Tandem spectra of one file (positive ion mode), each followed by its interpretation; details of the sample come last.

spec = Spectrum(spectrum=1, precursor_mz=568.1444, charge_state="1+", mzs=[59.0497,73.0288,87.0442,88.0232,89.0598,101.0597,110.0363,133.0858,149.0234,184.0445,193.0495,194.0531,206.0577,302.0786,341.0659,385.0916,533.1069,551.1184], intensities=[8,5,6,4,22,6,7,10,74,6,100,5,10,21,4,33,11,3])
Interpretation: Tentatively O=C(O)c1ccc(C(=O)OCCOC(=O)c2ccc(C(=O)OCCOC(=O)c3ccc(C(=O)O)cc3)cc2)cc1 or a related isomer (C28H22O12, [M+NH4]+). Likely class: Carboxylic acids and derivatives. Confidence 0.50. Retention 12.4 min. CE 30.
Annotated peaks: 59.0497 C3H7O+; 73.0288 C3H5O2+; 87.0442 C4H7O2+; 89.0598 C4H9O2+; 101.0597 C5H9O2+; 149.0234 C8H5O3+; 184.0445 C4H10NO7+; 193.0495 C10H9O4+; 206.0577 C11H10O4+•; 302.0786 C16H14O6+•; 341.0659 C18H13O7+; 385.0916 C20H17O8+ (C8H9NO4 lost); 533.1069 C28H21O11+ (H2O + NH3 lost)
Possible structures for C28H22O12 [M+NH4]+ (probability): O=C(O)c1ccc(C(=O)OCCOC(=O)c2ccc(C(=O)OCCOC(=O)c3ccc(C(=O)O)cc3)cc2)cc1 (0.35); O=C(O)c1ccccc1C(=O)OCCOC(=O)c1ccccc1C(=O)OCCOC(=O)c1ccccc1C(=O)O (in silico) (0.04); something else (0.61)

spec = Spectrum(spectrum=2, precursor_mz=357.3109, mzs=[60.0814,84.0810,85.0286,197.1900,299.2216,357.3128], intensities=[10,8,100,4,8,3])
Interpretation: Ion formula C20H41N2O3+; adduct and structure open. Likely class: Carboxylic acids and derivatives. A better scan would help confirm this. Confidence 0.98. The spectrum may be mixed. Retention 12.5 min. CE 30.
Annotated peaks: 60.0814 C3H10N+; 84.0810 C5H10N+; 85.0286 C4H5O2+; 197.1900 C13H25O+ (C7H16N2O2 lost); 357.3128 precursor
Possible structures for C20H40N2O3 [M+H]+ (probability): N6-myristoyl lysine, CCCCCCCCCCCCCC(=O)NCCCCC(N)C(=O)O (0.19); Lys-C14:0, CCCCCCCCCCCCCC(=O)NC(CCCCN)C(=O)O (0.05); something else (0.76)

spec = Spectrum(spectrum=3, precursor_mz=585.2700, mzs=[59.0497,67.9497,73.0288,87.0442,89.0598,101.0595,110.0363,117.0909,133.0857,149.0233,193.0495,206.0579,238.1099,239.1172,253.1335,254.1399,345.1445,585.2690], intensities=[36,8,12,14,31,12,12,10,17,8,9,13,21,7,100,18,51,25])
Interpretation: Tentatively C=CC1=C(C)C(=O)NC1=Cc1[nH]c(Cc2[nH]c(C=C3NC(=O)C(C)=C3CCC(=O)O)c(CCC(=O)O)c2C)c(C)c1C=C or a related isomer (C33H36N4O6, [M+H]+). Likely class: Tetrapyrroles and derivatives. Confidence 0.52. Retention 12.6 min. CE 30.
Annotated peaks: 59.0497 C3H7O+; 73.0288 C3H5O2+; 87.0442 C4H7O2+; 101.0595 C5H9O2+; 110.0363 C6H6O2+•; 117.0909 C6H13O2+; 149.0233 C8H5O3+; 193.0495 C10H9O4+; 238.1099 C15H14N2O+•; 239.1172 C15H15N2O+; 253.1335 C16H17N2O+; 345.1445 C18H21N2O5+; 585.2690 precursor
Possible structures for C33H36N4O6 [M+H]+ (probability): C=CC1=C(C)C(=Cc2[nH]c(Cc3[nH]c(C=C4NC(=O)C(C)=C4CCC(=O)O)c(CCC(=O)O)c3C)c(C)c2C=C)NC1=O (0.08); C=CC1=C(C)C(=O)NC1=Cc1[nH]c(Cc2[nH]c(C=C3NC(=O)C(C)=C3CCC(=O)O)c(CCC(=O)O)c2C)c(C)c1C=C (0.06); C=CC1=C(C)C(=O)NC1=Cc1[nH]c(Cc2[nH]c(C=C3NC(=O)C(C)=C3CCC(=O)O)c(CCC(=O)O)c2C)c(C=C)c1C (0.06); something else (0.80)

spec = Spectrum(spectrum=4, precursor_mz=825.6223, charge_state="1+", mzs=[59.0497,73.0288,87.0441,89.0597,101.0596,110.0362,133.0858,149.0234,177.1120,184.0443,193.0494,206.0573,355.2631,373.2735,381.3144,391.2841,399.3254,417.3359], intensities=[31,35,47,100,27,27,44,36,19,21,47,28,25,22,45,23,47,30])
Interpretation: Fragments with one fitting formula: 101.0596 C5H9O2+, 89.0597 C4H9O2+, 87.0441 C4H7O2+, 73.0288 C3H5O2+, 59.0497 C3H7O+. Possible markers: 89.0597 (polyethylene glycol unit). Retention 12.6 min. CE 30.

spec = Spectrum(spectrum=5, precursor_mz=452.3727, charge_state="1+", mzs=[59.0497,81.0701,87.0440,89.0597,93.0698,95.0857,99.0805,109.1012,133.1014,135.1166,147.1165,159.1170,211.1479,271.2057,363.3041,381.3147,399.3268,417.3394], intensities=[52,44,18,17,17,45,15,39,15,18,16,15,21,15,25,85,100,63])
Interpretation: Tentative composition C27H50NO4+. Likely class: Steroids and steroid derivatives. Confidence 0.85. Retention 12.6 min. CE 30.
Annotated peaks: 59.0497 C3H7O+; 81.0701 C6H9+; 87.0440 C4H7O2+; 93.0698 C7H9+; 95.0857 C7H11+; 99.0805 C6H11O+; 109.1012 C8H13+; 135.1166 C10H15+; 147.1165 C11H15+; 159.1170 C12H15+; 211.1479 C16H19+; 363.3041 C27H39+ (H11NO4 lost); 381.3147 C27H41O+ (H9NO3 lost); 399.3268 C27H43O2+ (2 H2O + NH3 lost)

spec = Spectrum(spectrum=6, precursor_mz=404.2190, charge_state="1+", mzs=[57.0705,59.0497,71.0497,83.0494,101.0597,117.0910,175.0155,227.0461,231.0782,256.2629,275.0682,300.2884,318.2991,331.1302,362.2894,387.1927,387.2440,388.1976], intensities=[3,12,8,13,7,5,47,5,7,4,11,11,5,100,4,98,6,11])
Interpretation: Reads as metal adduct ion. Confidence 0.57. Retention 12.7 min. CE 30.

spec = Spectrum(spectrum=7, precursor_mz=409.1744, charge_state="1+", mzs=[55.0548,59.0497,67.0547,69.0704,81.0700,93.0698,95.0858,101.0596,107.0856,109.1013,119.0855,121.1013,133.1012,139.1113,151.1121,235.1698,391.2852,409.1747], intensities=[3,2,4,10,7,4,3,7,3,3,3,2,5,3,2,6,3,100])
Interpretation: Tentative composition C21H26N2NaO5+. This ion alone may not settle the call. Confidence 0.71. Retention 12.7 min. CE 30.
Annotated peaks: 55.0548 C4H7+; 59.0497 C3H7O+; 67.0547 C5H7+; 69.0704 C5H9+; 81.0700 C6H9+; 93.0698 C7H9+; 95.0858 C7H11+; 101.0596 C5H9O2+; 107.0856 C8H11+; 109.1013 C8H13+; 119.0855 C9H11+; 121.1013 C9H13+; 139.1113 C9H15O+; 151.1121 C10H15O+; 235.1698 C15H23O2+ (C6H3N2NaO3 lost); 409.1747 precursor

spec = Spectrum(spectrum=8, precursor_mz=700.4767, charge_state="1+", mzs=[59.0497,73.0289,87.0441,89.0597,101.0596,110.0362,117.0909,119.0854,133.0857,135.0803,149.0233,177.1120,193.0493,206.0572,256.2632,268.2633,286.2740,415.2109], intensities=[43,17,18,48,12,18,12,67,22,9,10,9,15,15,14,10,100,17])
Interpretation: Fragments with one fitting formula: 135.0803 C9H11O+, 119.0854 C9H11+, 117.0909 C6H13O2+, 101.0596 C5H9O2+, 89.0597 C4H9O2+, 87.0441 C4H7O2+, 73.0289 C3H5O2+, 59.0497 C3H7O+. Possible markers: 89.0597 (polyethylene glycol unit). Retention 12.7 min. CE 30.

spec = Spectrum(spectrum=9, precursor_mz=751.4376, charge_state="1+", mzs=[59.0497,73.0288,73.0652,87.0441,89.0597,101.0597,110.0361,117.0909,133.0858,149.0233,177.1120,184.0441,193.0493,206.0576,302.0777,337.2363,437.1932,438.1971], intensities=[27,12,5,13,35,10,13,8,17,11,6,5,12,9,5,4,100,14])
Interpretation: Candidate ion formulas, none certain: C39H63N2O12+ (score 0.17, explains 94%). Fragments with one fitting formula: 117.0909 C6H13O2+, 101.0597 C5H9O2+, 89.0597 C4H9O2+, 87.0441 C4H7O2+, 73.0288 C3H5O2+, 59.0497 C3H7O+. Possible markers: 89.0597 (polyethylene glycol unit). Retention 12.8 min. CE 30.

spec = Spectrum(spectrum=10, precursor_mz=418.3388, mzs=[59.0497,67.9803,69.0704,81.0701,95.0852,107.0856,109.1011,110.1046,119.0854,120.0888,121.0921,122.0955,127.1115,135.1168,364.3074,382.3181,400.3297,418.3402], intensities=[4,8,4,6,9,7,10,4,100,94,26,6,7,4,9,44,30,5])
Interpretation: Ion formula C27H45O3+; adduct and structure open. The selected precursor is its M+1 isotope peak. Retention 12.8 min. CE 30.

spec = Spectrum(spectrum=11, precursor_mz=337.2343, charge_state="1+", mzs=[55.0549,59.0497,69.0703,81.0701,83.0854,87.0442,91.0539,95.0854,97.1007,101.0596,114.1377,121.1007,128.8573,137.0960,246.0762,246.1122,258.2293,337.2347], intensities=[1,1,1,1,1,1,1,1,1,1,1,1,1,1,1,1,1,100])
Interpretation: Tentatively the lipid FA 18:1;O2 (C18H34O4, [M+Na]+). This ion alone may not settle the call. Confidence 0.51. Retention 12.8 min. CE 30.
Annotated peaks: 55.0549 C4H7+; 59.0497 C3H7O+; 69.0703 C5H9+; 81.0701 C6H9+; 83.0854 C6H11+; 87.0442 C4H7O2+; 91.0539 C7H7+; 95.0854 C7H11+; 97.1007 C7H13+; 101.0596 C5H9O2+; 121.1007 C9H13+; 137.0960 C9H13O+; 337.2347 precursor

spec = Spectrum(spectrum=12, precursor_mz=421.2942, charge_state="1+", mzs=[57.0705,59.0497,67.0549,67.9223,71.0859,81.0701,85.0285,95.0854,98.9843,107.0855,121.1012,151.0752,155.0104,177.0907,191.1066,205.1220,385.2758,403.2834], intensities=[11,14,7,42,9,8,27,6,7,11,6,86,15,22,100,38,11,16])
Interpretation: Ion C25H41O5+, likely [M+H]+ of C25H40O5; structure open. Confidence 0.82. Retention 12.9 min. CE 30.
Annotated peaks: 57.0705 C4H9+; 59.0497 C3H7O+; 67.0549 C5H7+; 71.0859 C5H11+; 81.0701 C6H9+; 85.0285 C4H5O2+; 95.0854 C7H11+; 107.0855 C8H11+; 121.1012 C9H13+; 151.0752 C9H11O2+; 177.0907 C11H13O2+; 191.1066 C12H15O2+; 205.1220 C13H17O2+; 403.2834 C25H39O4+ (H2O lost)

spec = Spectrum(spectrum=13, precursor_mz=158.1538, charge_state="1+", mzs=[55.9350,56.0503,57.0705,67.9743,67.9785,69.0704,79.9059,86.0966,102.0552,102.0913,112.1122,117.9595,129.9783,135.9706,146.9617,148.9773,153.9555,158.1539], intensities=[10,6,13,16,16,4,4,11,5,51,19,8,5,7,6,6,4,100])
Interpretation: Tentative composition C9H20NO+. Confidence 0.86. Retention 12.9 min. CE 30.
Annotated peaks: 56.0503 C3H6N+ (C6H14O lost); 57.0705 C4H9+ (C5H11NO lost); 69.0704 C5H9+ (C4H11NO lost); 86.0966 C5H12N+ (C4H8O lost); 102.0913 C5H12NO+ (C4H8 lost); 112.1122 C7H14N+ (C2H6O lost); 158.1539 precursor

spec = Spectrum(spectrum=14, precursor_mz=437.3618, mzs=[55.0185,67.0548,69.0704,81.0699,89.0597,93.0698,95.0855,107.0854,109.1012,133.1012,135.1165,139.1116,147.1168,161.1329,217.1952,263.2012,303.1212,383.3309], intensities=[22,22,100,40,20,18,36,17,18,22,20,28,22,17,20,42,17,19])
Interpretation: Tentative composition C27H49O4+. This ion alone may not settle the call. Confidence 0.74. The spectrum may be mixed. Retention 13.0 min. CE 30.
Annotated peaks: 55.0185 C3H3O+; 67.0548 C5H7+; 69.0704 C5H9+; 81.0699 C6H9+; 93.0698 C7H9+; 95.0855 C7H11+; 107.0854 C8H11+; 109.1012 C8H13+; 135.1165 C10H15+; 139.1116 C9H15O+; 147.1168 C11H15+; 161.1329 C12H17+; 217.1952 C16H25+; 263.2012 C17H27O2+ (C10H22O2 lost); 383.3309 C27H43O+ (3 H2O lost)

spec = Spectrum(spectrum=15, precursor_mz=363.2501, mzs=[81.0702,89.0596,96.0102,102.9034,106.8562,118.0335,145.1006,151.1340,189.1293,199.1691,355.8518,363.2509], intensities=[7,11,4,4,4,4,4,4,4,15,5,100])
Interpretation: Tentative composition C20H36NaO4+. This ion alone may not settle the call. Confidence 0.77. Retention 13.1 min. CE 30.
Annotated peaks: 81.0702 C6H9+; 145.1006 C11H13+; 199.1691 C12H23O2+ (C8H13NaO2 lost); 363.2509 precursor

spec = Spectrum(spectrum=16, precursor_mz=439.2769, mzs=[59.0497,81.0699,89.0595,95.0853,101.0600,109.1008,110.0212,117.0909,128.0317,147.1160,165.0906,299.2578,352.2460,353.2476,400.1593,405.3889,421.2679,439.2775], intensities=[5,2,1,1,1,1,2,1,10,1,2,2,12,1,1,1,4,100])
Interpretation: Tentative composition C21H40N2NaO6+. Confidence 0.73. Retention 13.2 min. CE 30.
Annotated peaks: 59.0497 C3H7O+; 81.0699 C6H9+; 95.0853 C7H11+; 101.0600 C5H9O2+; 109.1008 C8H13+; 110.0212 C3H5NNaO2+; 117.0909 C6H13O2+; 128.0317 C3H7NNaO3+; 147.1160 C11H15+; 165.0906 C10H13O2+; 299.2578 C18H35O3+ (C3H5N2NaO3 lost); 352.2460 C18H35NNaO4+ (C3H5NO2 lost); 421.2679 C21H38N2NaO5+ (H2O lost); 439.2775 precursor

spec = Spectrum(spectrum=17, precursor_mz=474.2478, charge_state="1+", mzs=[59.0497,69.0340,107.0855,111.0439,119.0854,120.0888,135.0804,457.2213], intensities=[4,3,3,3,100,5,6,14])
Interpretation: Ion C26H36NO7+, likely [M+NH4]+ of C26H32O7; structure open. Confidence 0.74. Retention 13.2 min. CE 30.
Annotated peaks: 119.0854 C9H11+; 135.0804 C9H11O+; 457.2213 C26H33O7+ (NH3 lost)
Possible structures for C26H32O7 [M+NH4]+ (probability): CC(=O)OCC(O)C1OC(c2ccc(C)c(C)c2)OC2COC(c3ccc(C)c(C)c3)OC21 (in silico) (0.14); something else (0.86)

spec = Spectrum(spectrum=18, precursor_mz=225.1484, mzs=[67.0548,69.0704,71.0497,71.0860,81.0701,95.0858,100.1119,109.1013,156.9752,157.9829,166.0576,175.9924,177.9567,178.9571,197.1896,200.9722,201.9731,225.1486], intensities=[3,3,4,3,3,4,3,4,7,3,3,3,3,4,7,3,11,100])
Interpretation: Tentative composition C13H21O3+. Retention 13.3 min. CE 30.

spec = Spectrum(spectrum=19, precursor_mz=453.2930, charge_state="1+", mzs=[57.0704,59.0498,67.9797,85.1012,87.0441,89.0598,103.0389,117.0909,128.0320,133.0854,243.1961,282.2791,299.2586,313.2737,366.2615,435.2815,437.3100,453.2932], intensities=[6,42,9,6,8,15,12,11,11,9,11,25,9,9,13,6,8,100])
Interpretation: Losses from the precursor: H2O to 435.2815. Fragments with one fitting formula: 117.0909 C6H13O2+, 103.0389 C4H7O3+, 89.0598 C4H9O2+, 87.0441 C4H7O2+, 85.1012 C6H13+, 59.0498 C3H7O+, 57.0704 C4H9+. Possible markers: 89.0598 (polyethylene glycol unit). Retention 13.4 min. CE 30.

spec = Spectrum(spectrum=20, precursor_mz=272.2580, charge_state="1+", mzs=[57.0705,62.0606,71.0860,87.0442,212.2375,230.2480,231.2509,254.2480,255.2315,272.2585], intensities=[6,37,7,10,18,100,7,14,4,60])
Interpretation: Likely Myristoyl Ethanolamide, CCCCCCCCCCCCCC(=O)NCCO or a close isomer (C16H33NO2, [M+H]+). Likely class: Organonitrogen compounds. Confidence 0.71. Retention 13.6 min. CE 30.
Annotated peaks: 57.0705 C4H9+; 62.0606 C2H8NO+; 71.0860 C5H11+; 87.0442 C4H7O2+ (C12H27N lost); 212.2375 C14H30N+ (C2H4O2 lost); 230.2480 C14H32NO+ (C2H2O lost); 254.2480 C16H32NO+ (H2O lost); 255.2315 C16H31O2+ (NH3 lost); 272.2585 precursor
Possible structures for C16H33NO2 [M+H]+ (probability): Myristoyl Ethanolamide, CCCCCCCCCCCCCC(=O)NCCO (0.47); something else (0.53)

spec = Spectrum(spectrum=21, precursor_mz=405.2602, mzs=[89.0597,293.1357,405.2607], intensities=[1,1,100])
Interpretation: Tentative composition C22H38NaO5+. A better scan would help confirm this. Confidence 0.86. Retention 13.7 min. CE 30.
Annotated peaks: 293.1357 C14H22NaO5+ (C8H16 lost); 405.2607 precursor
Possible structures for C22H38O5 [M+Na]+ (probability): Triton X-45(n=4), CC(C)(C)CC(C)(C)c1ccc(OCCOCCOCCOCCO)cc1 (0.17); something else (0.83)

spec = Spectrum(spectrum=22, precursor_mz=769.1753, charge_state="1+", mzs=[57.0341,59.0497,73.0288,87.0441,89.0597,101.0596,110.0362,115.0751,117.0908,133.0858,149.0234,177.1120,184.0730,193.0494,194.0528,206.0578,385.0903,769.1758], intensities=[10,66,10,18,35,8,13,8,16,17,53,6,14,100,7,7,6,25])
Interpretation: Tentative composition C40H33O16+. Confidence 0.55. Retention 13.8 min. CE 30.
Annotated peaks: 57.0341 C3H5O+; 59.0497 C3H7O+; 73.0288 C3H5O2+; 87.0441 C4H7O2+; 89.0597 C4H9O2+; 101.0596 C5H9O2+; 110.0362 C6H6O2+•; 115.0751 C6H11O2+; 117.0908 C6H13O2+; 149.0234 C8H5O3+; 177.1120 C8H17O4+; 184.0730 C9H12O4+•; 193.0494 C10H9O4+; 385.0903 C20H17O8+; 769.1758 precursor
Possible structures for C40H32O16 [M+H]+ (probability): O=C1OCCOC(=O)c2ccc(cc2)C(=O)OCCOC(=O)c2ccc(cc2)C(=O)OCCOC(=O)c2ccc(cc2)C(=O)OCCOC(=O)c2ccc1cc2 (0.22); something else (0.78)

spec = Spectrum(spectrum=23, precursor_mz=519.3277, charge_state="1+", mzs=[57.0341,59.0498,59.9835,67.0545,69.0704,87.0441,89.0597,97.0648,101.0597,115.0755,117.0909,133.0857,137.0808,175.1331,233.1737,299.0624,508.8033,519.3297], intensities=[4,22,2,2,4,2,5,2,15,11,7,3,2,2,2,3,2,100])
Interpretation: Fragments with one fitting formula: 137.0808 C5H13O4+, 117.0909 C6H13O2+, 115.0755 C6H11O2+, 101.0597 C5H9O2+, 97.0648 C6H9O+, 89.0597 C4H9O2+, 87.0441 C4H7O2+, 69.0704 C5H9+, 67.0545 C5H7+, 59.0498 C3H7O+, 57.0341 C3H5O+. Possible markers: 89.0597 (polyethylene glycol unit). Retention 13.8 min. CE 30.

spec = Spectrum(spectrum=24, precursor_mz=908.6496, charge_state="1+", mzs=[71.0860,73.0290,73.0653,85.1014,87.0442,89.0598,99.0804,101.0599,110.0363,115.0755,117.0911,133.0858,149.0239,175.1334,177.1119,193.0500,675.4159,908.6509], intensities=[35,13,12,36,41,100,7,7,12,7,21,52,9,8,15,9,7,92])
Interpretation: Tentatively CCCCCCCCCCCCOCCOCCOCCOCCOCCOCCOCCOCCOCCOCCOCCOCCOCCOCCOCCOCCO or a related isomer (C44H90O17, [M+NH4]+). Confidence 0.51. Retention 14.0 min. CE 30.
Annotated peaks: 71.0860 C5H11+; 73.0290 C3H5O2+; 73.0653 C4H9O+; 85.1014 C6H13+; 87.0442 C4H7O2+; 89.0598 C4H9O2+; 99.0804 C6H11O+; 101.0599 C5H9O2+; 110.0363 C6H6O2+•; 115.0755 C6H11O2+; 117.0911 C6H13O2+; 149.0239 C8H5O3+; 175.1334 C9H19O3+; 177.1119 C8H17O4+; 193.0500 C10H9O4+; 908.6509 precursor
Possible structures for C44H90O17 [M+NH4]+ (probability): CCCCCCCCCCCCOCCOCCOCCOCCOCCOCCOCCOCCOCCOCCOCCOCCOCCOCCOCCOCCO (0.25); something else (0.75)

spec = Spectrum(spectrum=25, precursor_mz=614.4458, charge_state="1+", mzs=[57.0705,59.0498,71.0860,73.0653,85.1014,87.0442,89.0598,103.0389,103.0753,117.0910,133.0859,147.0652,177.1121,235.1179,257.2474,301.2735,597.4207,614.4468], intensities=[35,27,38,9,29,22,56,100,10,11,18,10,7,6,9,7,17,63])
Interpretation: Likely CCCCCCCCCCCCOCCOCCOCCOCCOCCOCCOCCOCCOCC(=O)O or a close isomer (C30H60O11, [M+NH4]+). Likely class: Carboxylic acids and derivatives. Confidence 0.72. Retention 14.2 min. CE 30.
Annotated peaks: 57.0705 C4H9+; 59.0498 C3H7O+; 71.0860 C5H11+; 73.0653 C4H9O+; 85.1014 C6H13+; 87.0442 C4H7O2+; 89.0598 C4H9O2+; 103.0389 C4H7O3+; 103.0753 C5H11O2+; 117.0910 C6H13O2+; 147.0652 C6H11O4+; 177.1121 C8H17O4+; 235.1179 C10H19O6+; 257.2474 C16H33O2+; 301.2735 C18H37O3+; 597.4207 C30H61O11+ (NH3 lost); 614.4468 precursor
Possible structures for C30H60O11 [M+NH4]+ (probability): CCCCCCCCCCCCOCCOCCOCCOCCOCCOCCOCCOCCOCC(=O)O (0.72); something else (0.28)

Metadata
Instrument: Thermo Scientific Q Exactive Plus
